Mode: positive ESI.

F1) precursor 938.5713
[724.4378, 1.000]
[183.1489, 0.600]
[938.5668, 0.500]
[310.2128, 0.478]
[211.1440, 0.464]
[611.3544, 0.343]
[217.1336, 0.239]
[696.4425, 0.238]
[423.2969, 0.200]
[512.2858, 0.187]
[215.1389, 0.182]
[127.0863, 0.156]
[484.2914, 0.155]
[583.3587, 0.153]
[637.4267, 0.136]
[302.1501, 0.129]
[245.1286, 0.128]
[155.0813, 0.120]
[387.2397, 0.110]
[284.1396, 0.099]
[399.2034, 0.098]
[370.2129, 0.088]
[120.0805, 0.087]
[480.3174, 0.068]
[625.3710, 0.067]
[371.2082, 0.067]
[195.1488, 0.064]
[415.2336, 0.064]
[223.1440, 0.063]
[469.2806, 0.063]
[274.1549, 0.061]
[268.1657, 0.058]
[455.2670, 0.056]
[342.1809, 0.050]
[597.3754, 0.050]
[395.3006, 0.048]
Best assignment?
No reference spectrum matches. No confident formula. Fragments with one fitting formula: 155.0813 C7H11N2O2+, 120.0805 C8H10N+. tR 6.5 min.

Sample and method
Organism: Escherichia coli
Mass spectrometer: Orbitrap ID-X
Preparation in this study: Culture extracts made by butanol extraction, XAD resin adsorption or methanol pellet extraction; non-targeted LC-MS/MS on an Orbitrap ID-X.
This injection: medium: LB; extract: XAD resin; method: Orbitrap ID-X LC-MS/MS
Data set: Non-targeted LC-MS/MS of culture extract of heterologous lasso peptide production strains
